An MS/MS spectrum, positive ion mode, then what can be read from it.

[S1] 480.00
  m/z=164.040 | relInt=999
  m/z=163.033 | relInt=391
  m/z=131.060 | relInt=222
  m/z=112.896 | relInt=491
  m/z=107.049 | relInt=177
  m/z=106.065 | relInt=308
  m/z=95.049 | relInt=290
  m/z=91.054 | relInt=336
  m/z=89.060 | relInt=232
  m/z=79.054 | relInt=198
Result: Small ions: 131.060 C8H7N2+, 107.049 C7H7O+, 106.065 C7H8N+, 95.049 C6H7O+, 91.054 C7H7+, 89.060 C4H9O2+, 79.054 C6H7+. RT 5.2 min.

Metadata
Study organism: Water
This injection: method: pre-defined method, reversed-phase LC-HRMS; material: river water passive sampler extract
